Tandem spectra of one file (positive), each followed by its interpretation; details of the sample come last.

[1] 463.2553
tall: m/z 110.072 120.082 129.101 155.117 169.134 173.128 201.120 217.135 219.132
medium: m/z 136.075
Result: Best ion formula, uncertain: C20H39N4O6S+. Retention 3.4 min.
Fragment ions: 110.072 C5H8N3+; 136.075 C8H10NO+; 155.117 C8H15N2O+; 169.134 C9H17N2O+; 173.128 C8H17N2O2+; 217.135 C10H21N2OS+; 219.132 C9H19N2O4+
Candidates for C20H38N4O6S [M+H]+, with the chance of each: CCC(C)C(N)C(=O)NC(CCSC)C(=O)NC(C(=O)NC(C(=O)O)C(C)C)C(C)O (in silico) (8%); CSCCC(NC(=O)C(N)CC(C)C)C(=O)NC(C(=O)NC(C(=O)O)C(C)C)C(C)O (in silico) (5%); none of these (87%)

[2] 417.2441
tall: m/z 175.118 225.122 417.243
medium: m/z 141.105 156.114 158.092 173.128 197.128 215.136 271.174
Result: Best ion formula, uncertain: C17H33N6O6+. Retention 0.8 min.
Fragment ions: 158.092 C6H12N3O2+; 173.128 C8H17N2O2+; 175.118 C6H15N4O2+; 197.128 C10H17N2O2+; 225.122 C11H17N2O3+; 271.174 C12H23N4O3+; 417.243 precursor
Candidates for C17H32N6O6 [M+H]+, with the chance of each: glutamylisoleucylarginine, CCC(C)C(NC(=O)C(N)CCC(=O)O)C(=O)NC(CCCN=C(N)N)C(=O)O (9%); CC(C)CC(NC(=O)CCC(N)C(=O)O)C(=O)NC(CCCN=C(N)N)C(=O)O (9%); CCC(C)C(NC(=O)C(N)C(C)C(=O)O)C(=O)NC(CCCN=C(N)N)C(=O)O (in silico) (3%); none of these (79%)

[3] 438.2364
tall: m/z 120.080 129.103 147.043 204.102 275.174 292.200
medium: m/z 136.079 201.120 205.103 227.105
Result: Likely Dicoumaroyl Spermidine, O=C(C=Cc1ccc(O)cc1)NCCCCNCCCNC(=O)C=Cc1ccc(O)cc1 (C25H31N3O4, [M+H]+). Retention 3.9 min.
Fragment ions: 120.080 C8H10N+; 147.043 C9H7O2+ coumaroyl acylium; 204.102 C12H14NO2+; 275.174 C16H23N2O2+; 292.200 C16H26N3O2+
Candidates for C25H31N3O4 [M+H]+, with the chance of each: Dicoumaroyl Spermidine, O=C(C=Cc1ccc(O)cc1)NCCCCNCCCNC(=O)C=Cc1ccc(O)cc1 (78%); none of these (22%)

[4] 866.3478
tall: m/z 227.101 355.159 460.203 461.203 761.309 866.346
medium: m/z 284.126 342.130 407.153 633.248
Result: Best ion formula, uncertain: C36H52N9O16+. Retention 2.8 min.
Fragment ions: 761.309 C33H45N8O13+; 866.346 precursor
Candidates for C36H51N9O16 [M+H]+, with the chance of each: CC(NC(=O)CNC(=O)C(CCC(=O)O)NC(=O)C1CCCN1C(=O)C(CC(=O)O)NC(=O)CNC(=O)C(C)NC(=O)C(N)Cc1ccc(O)cc1)C(=O)NC(CO)C(=O)O (in silico) (12%); none of these (88%)

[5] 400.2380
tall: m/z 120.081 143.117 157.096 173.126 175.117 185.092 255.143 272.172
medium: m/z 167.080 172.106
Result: Small ions: 120.081 C8H10N+. Retention 4.0 min.

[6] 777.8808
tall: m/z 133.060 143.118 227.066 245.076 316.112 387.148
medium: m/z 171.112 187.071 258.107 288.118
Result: No annotation. Retention 3.8 min.

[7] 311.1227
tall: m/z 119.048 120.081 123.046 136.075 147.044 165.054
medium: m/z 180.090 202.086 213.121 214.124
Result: Likely Glutamyltyrosine, NC(CCC(=O)NC(Cc1ccc(O)cc1)C(=O)O)C(=O)O or a close isomer (C14H18N2O6, [M+H]+). Class: Carboxylic acids and derivatives. Retention 0.6 min.
Fragment ions: 119.048 C8H7O+; 120.081 C8H10N+; 136.075 C8H10NO+; 147.044 C9H7O2+; 165.054 C9H9O3+; 202.086 C12H12NO2+; 213.121 C10H17N2O3+ loss of C4H2O3
Candidates for C14H18N2O6 [M+H]+, with the chance of each: Glutamyltyrosine, NC(CCC(=O)NC(Cc1ccc(O)cc1)C(=O)O)C(=O)O (40%); none of these (60%)

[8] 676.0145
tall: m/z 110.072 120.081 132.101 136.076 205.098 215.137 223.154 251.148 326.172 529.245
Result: Small ions: 120.081 C8H10N+. Retention 4.2 min.

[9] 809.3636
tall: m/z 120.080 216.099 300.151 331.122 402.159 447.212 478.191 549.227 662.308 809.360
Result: Not annotated. Retention 3.4 min.

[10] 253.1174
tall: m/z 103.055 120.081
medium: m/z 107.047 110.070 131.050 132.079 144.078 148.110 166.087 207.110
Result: C12H17N2O4+; most likely C12H16N2O4 as [M+H]+. No structure assigned. Class: Carboxylic acids and derivatives. Retention 0.8 min.
Fragment ions: 103.055 C8H7+; 120.081 C8H10N+; 131.050 C9H7O+
Candidates for C12H16N2O4 [M+H]+, with the chance of each: Ser-phe, NC(CO)C(=O)NC(Cc1ccccc1)C(=O)O (10%); H-Phe-Ser-OH, NC(Cc1ccccc1)C(=O)NC(CO)C(=O)O (8%); none of these (82%)

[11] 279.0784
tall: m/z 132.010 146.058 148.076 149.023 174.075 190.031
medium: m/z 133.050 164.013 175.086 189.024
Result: Tentatively O=C(O)C1CSC(Cc2c[nH]c3ccc(O)cc23)N1 (C13H14N2O3S, [M+H]+). Retention 1.2 min.
Fragment ions: 132.010 C4H6NO2S+; 146.058 C9H8NO+; 148.076 C9H10NO+; 149.023 C8H5O3+; 175.086 C10H11N2O+; 190.031 C10H8NOS+ loss of C3H7NO2
Candidates for C13H14N2O3S [M+H]+, with the chance of each: O=C(O)C1CSC(Cc2c[nH]c3ccc(O)cc23)N1 (54%); none of these (46%)

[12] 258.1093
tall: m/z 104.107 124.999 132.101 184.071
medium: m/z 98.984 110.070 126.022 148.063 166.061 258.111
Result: Best ion formula, uncertain: C8H21NO6P+. Retention 0.4 min.
Fragment ions: 98.984 H4O4P+; 104.107 C5H14NO+; 124.999 C2H6O4P+; 132.101 C6H14NO2+; 166.061 C5H13NO3P+ loss of C3H8O3; 258.111 precursor

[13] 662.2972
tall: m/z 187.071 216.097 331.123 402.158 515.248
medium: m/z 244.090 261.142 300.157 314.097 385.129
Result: Best ion formula, uncertain: C26H44N7O13+. Retention 1.1 min.
Fragment ions: 385.129 C10H21N6O10+

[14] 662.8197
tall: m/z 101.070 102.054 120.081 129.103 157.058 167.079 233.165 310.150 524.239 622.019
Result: Small ions: 120.081 C8H10N+, 102.054 C4H8NO2+, 101.070 C4H9N2O+. Retention 3.2 min.

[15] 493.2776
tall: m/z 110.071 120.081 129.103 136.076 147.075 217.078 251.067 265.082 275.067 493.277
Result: Tentatively O=C1C2c3cc(ccc3OC2c2ccc(O)cc2)C2CC(O)=NCCCN1CCCCNCCCN2 or a related isomer (C28H36N4O4, [M+H]+). This scan alone may not settle the call. Retention 3.4 min.
Fragment ions: 110.071 C5H8N3+; 120.081 C8H10N+; 136.076 C8H10NO+; 147.075 C5H11N2O3+; 493.277 precursor
Candidates for C28H36N4O4 [M+H]+, with the chance of each: O=C1C2c3cc(ccc3OC2c2ccc(O)cc2)C2CC(O)=NCCCN1CCCCNCCCN2 (31%); O=C1CC2NCCCNCCCCN(CCCN1)C(=O)C=Cc1ccc(O)c(c1)Oc1ccc2cc1 (11%); O=C1CC2NCCCNCCCCN(CCCN1)C(=O)C1c3c(cccc32)OC1c1ccc(O)cc1 (10%); O=C1CC2NCCCCNCCCN(CCCN1)C(=O)C1c3cc2ccc3OC1c1ccc(O)cc1 (5%); none of these (43%)

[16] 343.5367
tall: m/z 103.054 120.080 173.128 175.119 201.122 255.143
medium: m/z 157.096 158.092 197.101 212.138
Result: Small ions: 120.080 C8H10N+, 103.054 C8H7+. Retention 3.5 min.

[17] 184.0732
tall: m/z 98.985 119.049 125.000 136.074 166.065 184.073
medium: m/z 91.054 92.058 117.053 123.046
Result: Likely Phosphocholine, C[N+](C)(C)CCOP(=O)([O-])O (C5H15NO4P, [M]+). This scan alone may not settle the call. Retention 0.3 min.
Fragment ions: 98.985 H4O4P+ loss of C5H11N; 125.000 C2H6O4P+ loss of C3H9N; 184.073 precursor
Candidates for C5H14NO4P [M]+, with the chance of each: Phosphocholine, C[N+](C)(C)CCOP(=O)([O-])O (87%); none of these (13%)

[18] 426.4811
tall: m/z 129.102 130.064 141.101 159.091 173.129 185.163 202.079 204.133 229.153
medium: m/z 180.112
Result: No confident match or formula. Retention 3.3 min.

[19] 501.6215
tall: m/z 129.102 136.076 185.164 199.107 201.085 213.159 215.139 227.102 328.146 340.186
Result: No annotation. Retention 4.3 min.

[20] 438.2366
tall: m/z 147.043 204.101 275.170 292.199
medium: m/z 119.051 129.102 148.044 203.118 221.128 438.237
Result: Likely Dicoumaroyl Spermidine, O=C(C=Cc1ccc(O)cc1)NCCCCNCCCNC(=O)C=Cc1ccc(O)cc1 (C25H31N3O4, [M+H]+). Retention 4.0 min.
Fragment ions: 147.043 C9H7O2+ coumaroyl acylium; 203.118 C12H15N2O+; 204.101 C12H14NO2+; 221.128 C12H17N2O2+; 292.199 C16H26N3O2+; 438.237 precursor
Candidates for C25H31N3O4 [M+H]+, with the chance of each: Dicoumaroyl Spermidine, O=C(C=Cc1ccc(O)cc1)NCCCCNCCCNC(=O)C=Cc1ccc(O)cc1 (73%); O=C1CC(c2ccc(O)cc2)NCCCN(C(=O)C=Cc2ccc(O)cc2)CCCCN1 (7%); none of these (20%)

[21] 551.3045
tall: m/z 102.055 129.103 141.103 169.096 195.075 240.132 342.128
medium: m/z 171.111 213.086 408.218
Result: Small ions: 102.055 C4H8NO2+. Retention 2.8 min.

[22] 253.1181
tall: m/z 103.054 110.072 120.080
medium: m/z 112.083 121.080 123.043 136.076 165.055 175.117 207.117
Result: Best ion formula, uncertain: C12H17N2O4+. Class: Carboxylic acids and derivatives. Retention 0.5 min.
Fragment ions: 103.054 C8H7+; 120.080 C8H10N+; 123.043 C7H7O2+; 136.076 C8H10NO+; 165.055 C9H9O3+ loss of C3H8N2O

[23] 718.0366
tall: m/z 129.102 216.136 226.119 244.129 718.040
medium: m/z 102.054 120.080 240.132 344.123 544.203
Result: Small ions: 120.080 C8H10N+, 102.054 C4H8NO2+. Retention 3.8 min.

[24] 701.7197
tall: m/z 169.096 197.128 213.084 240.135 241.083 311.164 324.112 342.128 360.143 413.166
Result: Unknown. Retention 3.2 min.

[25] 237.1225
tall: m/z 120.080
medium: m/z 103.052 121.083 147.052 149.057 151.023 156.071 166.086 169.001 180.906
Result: C12H17N2O3+; most likely C12H16N2O3 as [M+H]+. No structure assigned. Class: Carboxylic acids and derivatives. Retention 1.0 min.
Fragment ions: 120.080 C8H10N+; 166.086 C9H12NO2+ loss of C3H5NO
Candidates for C12H16N2O3 [M+H]+, with the chance of each: beta-Ala-Phe, NCCC(=O)NC(Cc1ccccc1)C(=O)O (23%); Ala-phe, CC(N)C(=O)NC(Cc1ccccc1)C(=O)O (5%); 2-(ethylcarbamoylamino)-3-phenylpropanoic acid, CCNC(=O)NC(Cc1ccccc1)C(=O)O (3%); none of these (69%)

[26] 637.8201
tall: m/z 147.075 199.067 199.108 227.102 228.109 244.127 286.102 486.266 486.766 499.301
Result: Small ions: 147.075 C5H11N2O3+. Retention 3.6 min.

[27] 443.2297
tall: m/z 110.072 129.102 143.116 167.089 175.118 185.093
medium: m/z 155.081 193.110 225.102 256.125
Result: Not annotated. Retention 3.1 min.

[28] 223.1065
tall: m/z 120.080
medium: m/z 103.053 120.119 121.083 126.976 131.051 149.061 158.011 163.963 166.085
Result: C11H15N2O3+; most likely C11H14N2O3 as [M+H]+. No structure assigned. Retention 1.0 min.
Fragment ions: 103.053 C8H7+; 120.080 C8H10N+; 166.085 C9H12NO2+ loss of C2H3NO
Candidates for C11H14N2O3 [M+H]+, with the chance of each: Glycyl-phenylalanine, NCC(=O)NC(Cc1ccccc1)C(=O)O (28%); none of these (72%)

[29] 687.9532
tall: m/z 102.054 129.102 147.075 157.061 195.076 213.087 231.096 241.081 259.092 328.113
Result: Small ions: 147.075 C5H11N2O3+, 102.054 C4H8NO2+. Retention 3.8 min.

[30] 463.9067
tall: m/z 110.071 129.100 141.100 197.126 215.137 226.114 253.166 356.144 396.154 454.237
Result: Not annotated. Retention 3.3 min.

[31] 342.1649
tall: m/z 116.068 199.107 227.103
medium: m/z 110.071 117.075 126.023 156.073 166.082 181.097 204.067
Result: Best ion formula, uncertain: C15H24N3O6+. Retention 0.4 min.
Fragment ions: 110.071 C5H8N3+; 166.082 C4H12N3O4+; 181.097 C9H13N2O2+; 199.107 C9H15N2O3+; 227.103 C10H15N2O4+
Candidates for C15H23N3O6 [M+H]+, with the chance of each: CC(NC(=O)C1CCCN1CC(=O)O)C(=O)N1CCCC1C(=O)O (15%); Pro-Glu-Pro, O=C(O)CCC(NC(=O)C1CCCN1)C(=O)N1CCCC1C(=O)O (10%); none of these (75%)

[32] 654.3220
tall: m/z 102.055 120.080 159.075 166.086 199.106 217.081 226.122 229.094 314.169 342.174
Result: Small ions: 120.080 C8H10N+, 102.055 C4H8NO2+. Retention 3.2 min.

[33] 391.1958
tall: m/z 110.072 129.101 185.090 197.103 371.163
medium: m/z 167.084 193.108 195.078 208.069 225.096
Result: No confident match or formula. Retention 3.7 min.

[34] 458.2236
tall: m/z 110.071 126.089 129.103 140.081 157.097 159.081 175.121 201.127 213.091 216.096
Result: Unassigned. Retention 3.2 min.

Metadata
Sample origin: Mus musculus
Mass spectrometer: maXis
Preparation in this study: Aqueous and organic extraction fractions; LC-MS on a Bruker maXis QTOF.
Extract: aqueous
Data set: Mouse dataset
Repository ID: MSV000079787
